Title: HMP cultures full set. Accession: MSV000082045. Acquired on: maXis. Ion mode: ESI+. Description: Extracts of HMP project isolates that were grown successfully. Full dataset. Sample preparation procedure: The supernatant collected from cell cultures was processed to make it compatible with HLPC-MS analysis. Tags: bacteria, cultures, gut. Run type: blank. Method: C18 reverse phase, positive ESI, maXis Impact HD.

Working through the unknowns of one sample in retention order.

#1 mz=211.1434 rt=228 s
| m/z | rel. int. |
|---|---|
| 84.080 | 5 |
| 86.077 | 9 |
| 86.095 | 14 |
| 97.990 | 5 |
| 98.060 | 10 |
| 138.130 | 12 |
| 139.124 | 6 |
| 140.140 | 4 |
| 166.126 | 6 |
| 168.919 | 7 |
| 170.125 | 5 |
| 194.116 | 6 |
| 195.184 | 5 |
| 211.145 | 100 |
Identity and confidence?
Composition C11H19N2O2+; not identified further.

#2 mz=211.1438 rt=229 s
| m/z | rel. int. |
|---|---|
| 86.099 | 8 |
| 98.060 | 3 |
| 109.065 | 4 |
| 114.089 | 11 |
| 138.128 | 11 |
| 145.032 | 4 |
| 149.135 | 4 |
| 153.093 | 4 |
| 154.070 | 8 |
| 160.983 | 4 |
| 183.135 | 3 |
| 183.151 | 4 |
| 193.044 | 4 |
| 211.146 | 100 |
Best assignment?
Fragments with one fitting formula: 138.128 C9H16N+, 98.060 C5H8NO+.

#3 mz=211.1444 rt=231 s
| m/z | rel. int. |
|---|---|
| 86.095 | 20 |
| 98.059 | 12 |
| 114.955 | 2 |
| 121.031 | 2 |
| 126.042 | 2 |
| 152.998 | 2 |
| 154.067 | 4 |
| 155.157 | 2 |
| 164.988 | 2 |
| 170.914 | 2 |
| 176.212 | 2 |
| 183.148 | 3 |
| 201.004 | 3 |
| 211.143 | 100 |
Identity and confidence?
Composition C11H19N2O2+; not identified further.

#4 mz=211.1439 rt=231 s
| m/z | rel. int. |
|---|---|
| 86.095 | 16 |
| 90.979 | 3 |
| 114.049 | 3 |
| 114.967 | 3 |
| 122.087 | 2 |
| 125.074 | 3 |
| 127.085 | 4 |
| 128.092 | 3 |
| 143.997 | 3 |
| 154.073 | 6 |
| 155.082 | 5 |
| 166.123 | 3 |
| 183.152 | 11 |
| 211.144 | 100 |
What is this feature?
Ion C11H19N2O2+, likely [M+H]+ of C11H18N2O2; structure open.

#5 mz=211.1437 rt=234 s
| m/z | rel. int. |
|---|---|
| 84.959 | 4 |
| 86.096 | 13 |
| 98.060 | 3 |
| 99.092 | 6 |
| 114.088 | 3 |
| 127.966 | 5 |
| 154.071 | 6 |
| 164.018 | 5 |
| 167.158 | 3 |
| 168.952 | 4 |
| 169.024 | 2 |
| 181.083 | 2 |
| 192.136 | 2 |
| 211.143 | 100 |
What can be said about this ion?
Ion C11H19N2O2+, likely [M+H]+ of C11H18N2O2; structure open.

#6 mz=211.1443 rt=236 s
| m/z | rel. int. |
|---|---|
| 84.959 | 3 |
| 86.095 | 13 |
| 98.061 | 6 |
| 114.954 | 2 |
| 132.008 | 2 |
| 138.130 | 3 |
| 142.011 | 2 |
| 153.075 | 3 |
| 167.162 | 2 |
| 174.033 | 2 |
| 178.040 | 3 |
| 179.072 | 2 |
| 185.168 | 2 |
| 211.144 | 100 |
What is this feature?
Ion C11H19N2O2+, likely [M+H]+ of C11H18N2O2; structure open.

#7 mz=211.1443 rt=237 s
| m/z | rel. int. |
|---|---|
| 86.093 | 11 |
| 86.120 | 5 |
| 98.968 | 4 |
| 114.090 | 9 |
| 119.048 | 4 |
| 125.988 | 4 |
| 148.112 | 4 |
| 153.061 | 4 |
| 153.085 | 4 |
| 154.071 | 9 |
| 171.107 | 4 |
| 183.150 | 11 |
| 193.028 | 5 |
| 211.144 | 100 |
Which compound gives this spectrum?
Composition C11H19N2O2+; not identified further.

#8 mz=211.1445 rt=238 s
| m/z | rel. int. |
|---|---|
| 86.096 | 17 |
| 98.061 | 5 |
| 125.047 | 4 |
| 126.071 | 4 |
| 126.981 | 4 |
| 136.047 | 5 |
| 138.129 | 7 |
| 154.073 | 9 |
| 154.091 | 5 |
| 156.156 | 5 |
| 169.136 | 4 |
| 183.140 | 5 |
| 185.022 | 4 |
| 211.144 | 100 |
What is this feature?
Ion formula probably C11H19N2O2+.

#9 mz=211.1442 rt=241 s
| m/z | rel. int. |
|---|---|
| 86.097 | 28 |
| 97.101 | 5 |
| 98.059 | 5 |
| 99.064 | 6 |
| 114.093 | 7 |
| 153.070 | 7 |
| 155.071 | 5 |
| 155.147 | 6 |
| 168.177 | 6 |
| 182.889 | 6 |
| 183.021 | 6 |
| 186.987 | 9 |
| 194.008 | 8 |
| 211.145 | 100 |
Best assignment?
Ion C11H19N2O2+, likely [M+H]+ of C11H18N2O2; structure open.

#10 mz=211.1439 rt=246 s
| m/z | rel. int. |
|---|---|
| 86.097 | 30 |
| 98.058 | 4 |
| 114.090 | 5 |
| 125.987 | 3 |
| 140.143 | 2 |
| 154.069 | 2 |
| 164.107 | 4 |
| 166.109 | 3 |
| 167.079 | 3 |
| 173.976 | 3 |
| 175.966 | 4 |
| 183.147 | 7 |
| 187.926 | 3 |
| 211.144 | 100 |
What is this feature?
Ion C11H19N2O2+, likely [M+H]+ of C11H18N2O2; structure open. Estimated probability 0.82.
Possible structures for C11H18N2O2 [M+H]+ (probability): Cyclo(proline-leucine), CC(C)CC1NC(=O)C2CCCN2C1=O (17%); CCCCC1NC(=O)C2CCCN2C1=O (5%); not listed (78%)
Assigned peaks: 211.144: precursor; 164.107: C10H14NO+ (CH5NO lost); 140.143: C9H18N+ (C2HNO2 lost); 114.090: C6H12NO+ (C5H7NO lost); 86.097: C5H12N+ (C6H7NO2 lost)

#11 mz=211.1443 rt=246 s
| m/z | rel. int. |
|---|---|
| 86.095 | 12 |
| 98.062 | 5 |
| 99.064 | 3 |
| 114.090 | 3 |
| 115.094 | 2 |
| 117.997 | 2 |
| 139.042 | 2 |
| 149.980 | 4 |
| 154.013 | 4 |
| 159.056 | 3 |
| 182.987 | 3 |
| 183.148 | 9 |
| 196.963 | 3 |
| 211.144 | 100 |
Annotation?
Composition C11H19N2O2+; not identified further.

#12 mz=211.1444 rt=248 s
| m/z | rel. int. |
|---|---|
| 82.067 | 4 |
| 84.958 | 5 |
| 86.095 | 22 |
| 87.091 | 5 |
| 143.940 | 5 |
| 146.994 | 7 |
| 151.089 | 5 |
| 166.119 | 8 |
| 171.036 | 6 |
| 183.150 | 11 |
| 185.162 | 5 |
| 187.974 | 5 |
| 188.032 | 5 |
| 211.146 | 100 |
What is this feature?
Losses from the precursor: CO to 183.150. Fragments with one fitting formula: 87.091 C4H11N2+, 86.095 C5H12N+.

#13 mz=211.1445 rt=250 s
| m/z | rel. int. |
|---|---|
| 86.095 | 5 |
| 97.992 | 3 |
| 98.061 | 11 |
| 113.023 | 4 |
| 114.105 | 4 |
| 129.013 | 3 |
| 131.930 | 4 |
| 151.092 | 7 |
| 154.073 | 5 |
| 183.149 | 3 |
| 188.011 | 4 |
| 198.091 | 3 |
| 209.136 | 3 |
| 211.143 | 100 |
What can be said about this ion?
[M+H]+ of C11H18N2O2; a weak lead is Cyclo(proline-leucine), CC(C)CC1NC(=O)C2CCCN2C1=O or something close to it.

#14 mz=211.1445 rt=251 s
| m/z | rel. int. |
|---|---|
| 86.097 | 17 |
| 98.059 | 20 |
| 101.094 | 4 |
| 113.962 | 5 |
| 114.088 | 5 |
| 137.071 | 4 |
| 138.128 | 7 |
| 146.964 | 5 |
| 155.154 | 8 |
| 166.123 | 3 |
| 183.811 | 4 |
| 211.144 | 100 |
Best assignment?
[M+H]+ of C11H18N2O2; a weak lead is Cyclo(proline-leucine), CC(C)CC1NC(=O)C2CCCN2C1=O or something close to it. Estimated probability 0.65.
Possible structures for C11H18N2O2 [M+H]+ (probability): Cyclo(proline-leucine), CC(C)CC1NC(=O)C2CCCN2C1=O (47%); CCCCC1NC(=O)C2CCCN2C1=O (17%); not listed (36%)
Assigned peaks: 211.144: precursor; 166.123: C10H16NO+ (CH3NO lost); 155.154: C9H19N2+ (C2O2 lost); 138.128: C9H16N+ (C2H3NO2 lost); 137.071: C7H9N2O+ (C4H10O lost); 98.059: C5H8NO+ (C6H11NO lost); 86.097: C5H12N+ (C6H7NO2 lost)

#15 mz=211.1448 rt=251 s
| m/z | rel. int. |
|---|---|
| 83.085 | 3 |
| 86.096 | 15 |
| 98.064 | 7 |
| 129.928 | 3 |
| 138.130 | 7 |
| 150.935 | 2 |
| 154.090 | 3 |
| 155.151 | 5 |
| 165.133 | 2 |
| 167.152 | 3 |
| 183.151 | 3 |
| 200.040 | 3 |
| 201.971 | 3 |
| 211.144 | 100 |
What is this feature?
Ion formula probably C11H19N2O2+.

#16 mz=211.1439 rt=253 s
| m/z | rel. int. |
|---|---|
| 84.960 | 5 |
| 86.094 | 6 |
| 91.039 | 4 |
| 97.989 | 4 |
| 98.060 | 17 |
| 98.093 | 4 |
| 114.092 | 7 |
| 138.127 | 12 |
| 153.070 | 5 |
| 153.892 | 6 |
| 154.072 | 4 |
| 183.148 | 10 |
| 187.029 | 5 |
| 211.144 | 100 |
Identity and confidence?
[M+H]+ of C11H18N2O2; a weak lead is Cyclo(proline-leucine), CC(C)CC1NC(=O)C2CCCN2C1=O or something close to it. Estimated probability 0.67.
Possible structures for C11H18N2O2 [M+H]+ (probability): Cyclo(proline-leucine), CC(C)CC1NC(=O)C2CCCN2C1=O (44%); CCCCC1NC(=O)C2CCCN2C1=O (8%); not listed (48%)
Assigned peaks: 211.144: precursor; 183.148: C10H19N2O+ (CO lost); 154.072: C7H10N2O2+•; 138.127: C9H16N+ (C2H3NO2 lost); 114.092: C6H12NO+ (C5H7NO lost); 98.060: C5H8NO+ (C6H11NO lost)

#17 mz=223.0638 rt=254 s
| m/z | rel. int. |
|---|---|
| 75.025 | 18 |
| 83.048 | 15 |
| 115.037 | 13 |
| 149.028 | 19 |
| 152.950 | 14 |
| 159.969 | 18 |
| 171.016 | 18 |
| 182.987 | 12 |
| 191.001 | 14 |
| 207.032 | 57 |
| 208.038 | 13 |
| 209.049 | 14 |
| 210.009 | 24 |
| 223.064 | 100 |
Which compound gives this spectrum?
Ion formula probably C9H19S3+.

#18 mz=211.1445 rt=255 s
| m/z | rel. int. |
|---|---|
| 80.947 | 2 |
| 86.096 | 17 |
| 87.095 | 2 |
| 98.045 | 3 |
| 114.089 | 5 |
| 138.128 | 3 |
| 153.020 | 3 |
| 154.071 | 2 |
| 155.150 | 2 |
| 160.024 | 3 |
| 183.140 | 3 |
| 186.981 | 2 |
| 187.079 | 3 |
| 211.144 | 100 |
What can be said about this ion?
Ion formula probably C11H19N2O2+.

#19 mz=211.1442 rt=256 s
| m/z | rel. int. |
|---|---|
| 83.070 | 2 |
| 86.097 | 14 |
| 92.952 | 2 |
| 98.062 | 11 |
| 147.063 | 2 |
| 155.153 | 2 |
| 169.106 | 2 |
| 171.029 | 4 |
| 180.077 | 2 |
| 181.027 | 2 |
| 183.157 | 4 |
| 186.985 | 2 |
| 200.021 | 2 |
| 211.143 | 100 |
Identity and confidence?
Ion C11H19N2O2+, likely [M+H]+ of C11H18N2O2; structure open.

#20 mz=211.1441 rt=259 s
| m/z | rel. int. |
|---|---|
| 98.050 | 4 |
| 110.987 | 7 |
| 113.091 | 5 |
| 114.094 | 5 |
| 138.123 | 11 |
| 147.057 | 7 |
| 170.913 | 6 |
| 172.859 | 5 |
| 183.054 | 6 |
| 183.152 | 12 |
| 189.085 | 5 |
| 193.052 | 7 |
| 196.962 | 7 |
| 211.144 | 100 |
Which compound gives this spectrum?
Ion formula probably C11H19N2O2+.

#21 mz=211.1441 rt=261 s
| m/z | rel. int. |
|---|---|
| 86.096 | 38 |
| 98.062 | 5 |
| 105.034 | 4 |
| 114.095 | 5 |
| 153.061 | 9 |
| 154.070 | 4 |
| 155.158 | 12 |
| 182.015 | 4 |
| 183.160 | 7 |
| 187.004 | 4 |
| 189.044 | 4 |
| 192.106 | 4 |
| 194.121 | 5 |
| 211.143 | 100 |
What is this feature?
Ion C11H19N2O2+, likely [M+H]+ of C11H18N2O2; structure open.

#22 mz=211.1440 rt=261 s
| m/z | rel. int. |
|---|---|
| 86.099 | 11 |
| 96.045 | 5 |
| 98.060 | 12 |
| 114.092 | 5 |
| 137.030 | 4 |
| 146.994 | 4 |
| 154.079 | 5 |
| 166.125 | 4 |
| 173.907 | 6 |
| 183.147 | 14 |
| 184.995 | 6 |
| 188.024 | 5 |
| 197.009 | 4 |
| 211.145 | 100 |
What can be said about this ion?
Ion formula probably C11H19N2O2+.

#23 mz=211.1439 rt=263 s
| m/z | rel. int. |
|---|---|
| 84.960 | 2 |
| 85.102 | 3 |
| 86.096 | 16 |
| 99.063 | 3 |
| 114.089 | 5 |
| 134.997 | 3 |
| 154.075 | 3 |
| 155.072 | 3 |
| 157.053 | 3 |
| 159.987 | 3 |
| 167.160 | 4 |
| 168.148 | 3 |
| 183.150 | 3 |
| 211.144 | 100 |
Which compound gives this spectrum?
[M+H]+ of C11H18N2O2; a weak lead is Cyclo(proline-leucine), CC(C)CC1NC(=O)C2CCCN2C1=O or something close to it.

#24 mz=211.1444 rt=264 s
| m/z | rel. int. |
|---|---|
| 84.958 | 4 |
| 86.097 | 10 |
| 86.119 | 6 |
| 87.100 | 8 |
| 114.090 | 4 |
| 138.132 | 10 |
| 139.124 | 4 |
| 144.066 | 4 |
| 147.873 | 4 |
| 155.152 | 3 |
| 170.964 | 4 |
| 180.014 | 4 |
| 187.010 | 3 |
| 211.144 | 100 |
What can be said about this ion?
Ion formula probably C11H19N2O2+.

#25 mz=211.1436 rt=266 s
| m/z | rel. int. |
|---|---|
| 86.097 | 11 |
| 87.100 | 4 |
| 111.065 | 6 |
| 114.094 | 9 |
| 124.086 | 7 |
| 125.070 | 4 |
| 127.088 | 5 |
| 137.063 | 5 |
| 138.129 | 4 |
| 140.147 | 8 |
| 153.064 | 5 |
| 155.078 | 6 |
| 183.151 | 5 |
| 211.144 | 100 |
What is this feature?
[M+H]+ of C11H18N2O2: Cyclo(proline-leucine), CC(C)CC1NC(=O)C2CCCN2C1=O, or an isomer much like it.

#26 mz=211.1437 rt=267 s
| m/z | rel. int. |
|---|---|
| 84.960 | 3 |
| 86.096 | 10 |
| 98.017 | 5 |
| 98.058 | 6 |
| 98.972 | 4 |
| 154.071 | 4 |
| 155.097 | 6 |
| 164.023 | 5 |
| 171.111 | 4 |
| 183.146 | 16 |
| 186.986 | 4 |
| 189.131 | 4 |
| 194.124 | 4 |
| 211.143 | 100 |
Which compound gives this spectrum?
Ion formula probably C11H19N2O2+.

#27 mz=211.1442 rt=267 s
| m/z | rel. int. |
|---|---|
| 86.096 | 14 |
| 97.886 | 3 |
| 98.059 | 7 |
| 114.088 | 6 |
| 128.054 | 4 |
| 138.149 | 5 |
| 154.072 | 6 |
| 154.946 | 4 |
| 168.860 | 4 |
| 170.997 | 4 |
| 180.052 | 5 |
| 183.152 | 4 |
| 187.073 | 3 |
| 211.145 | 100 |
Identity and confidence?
[M+H]+ of C11H18N2O2; a weak lead is Cyclo(proline-leucine), CC(C)CC1NC(=O)C2CCCN2C1=O or something close to it.

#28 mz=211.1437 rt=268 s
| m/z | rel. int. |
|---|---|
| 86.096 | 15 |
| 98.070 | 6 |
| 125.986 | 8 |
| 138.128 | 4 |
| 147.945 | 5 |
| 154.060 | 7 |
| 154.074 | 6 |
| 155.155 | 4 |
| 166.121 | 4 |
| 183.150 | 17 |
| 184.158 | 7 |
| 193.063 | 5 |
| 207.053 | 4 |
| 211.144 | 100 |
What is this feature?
Ion C11H19N2O2+, likely [M+H]+ of C11H18N2O2; structure open.

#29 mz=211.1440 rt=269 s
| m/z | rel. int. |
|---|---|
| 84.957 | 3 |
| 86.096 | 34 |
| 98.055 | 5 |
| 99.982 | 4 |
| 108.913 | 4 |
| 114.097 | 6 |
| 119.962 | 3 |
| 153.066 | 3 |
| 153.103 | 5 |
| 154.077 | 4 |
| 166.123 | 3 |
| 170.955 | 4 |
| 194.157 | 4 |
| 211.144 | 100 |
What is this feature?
Ion C11H19N2O2+, likely [M+H]+ of C11H18N2O2; structure open. Estimated probability 0.79.
Assigned peaks: 211.144: precursor; 166.123: C10H16NO+ (CH3NO lost); 153.103: C8H13N2O+ (C3H6O lost); 153.066: C7H9N2O2+ (C4H10 lost); 86.096: C5H12N+ (C6H7NO2 lost)
